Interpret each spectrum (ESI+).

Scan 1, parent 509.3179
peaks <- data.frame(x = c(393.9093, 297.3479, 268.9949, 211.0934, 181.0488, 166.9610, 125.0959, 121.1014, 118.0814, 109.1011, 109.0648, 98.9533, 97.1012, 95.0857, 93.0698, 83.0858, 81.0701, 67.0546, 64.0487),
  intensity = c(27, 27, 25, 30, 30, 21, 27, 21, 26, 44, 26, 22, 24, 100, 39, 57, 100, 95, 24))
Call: By mass alone: 125.0959 C8H13O+, 121.1014 C9H13+, 109.1011 C8H13+, 109.0648 C7H9O+, 97.1012 C7H13+, 95.0857 C7H11+, 93.0698 C7H9+, 83.0858 C6H11+, 81.0701 C6H9+, 67.0546 C5H7+. Formula: undetermined. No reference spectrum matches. Eluted at 6.9 min.

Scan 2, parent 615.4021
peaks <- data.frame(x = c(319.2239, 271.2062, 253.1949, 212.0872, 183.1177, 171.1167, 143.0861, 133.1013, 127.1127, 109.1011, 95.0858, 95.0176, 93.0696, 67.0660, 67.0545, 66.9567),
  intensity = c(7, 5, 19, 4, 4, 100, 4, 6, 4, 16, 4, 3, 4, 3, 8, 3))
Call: By mass alone: 171.1167 C13H15+, 133.1013 C10H13+, 109.1011 C8H13+, 67.0545 C5H7+. Formula: undetermined. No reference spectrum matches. Eluted at 6.9 min.

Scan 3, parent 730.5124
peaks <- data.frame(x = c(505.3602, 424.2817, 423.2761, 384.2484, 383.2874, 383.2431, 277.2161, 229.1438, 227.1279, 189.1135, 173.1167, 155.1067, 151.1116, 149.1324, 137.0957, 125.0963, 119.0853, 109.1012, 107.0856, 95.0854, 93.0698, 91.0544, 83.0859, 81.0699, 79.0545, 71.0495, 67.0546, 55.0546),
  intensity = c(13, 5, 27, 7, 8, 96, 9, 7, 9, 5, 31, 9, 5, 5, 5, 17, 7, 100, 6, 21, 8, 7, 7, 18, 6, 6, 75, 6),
  ann = c(NA, NA, NA, NA, NA, "C21H35O6+", "C18H29O2+", "C12H21O4+", "C12H19O4+", NA, "C9H17O3+", "C9H15O2+", "C10H15O+", "C11H17+", "C9H13O+", "C8H13O+", "C9H11+", "C8H13+", "C8H11+", "C7H11+", "C7H9+", "C7H7+", "C6H11+", "C6H9+", "C6H7+", "C4H7O+", "C5H7+", "C4H7+"))
Call: Likely formula C39H68O11 ([M+NH4]+, ion C39H72NO11+). Eluted at 6.8 min.

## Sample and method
Instrument: Q Exactive
Preparation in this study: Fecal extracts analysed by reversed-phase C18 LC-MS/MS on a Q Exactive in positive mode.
Run type: medium control
Project: ONR Primary - Rat - fecal
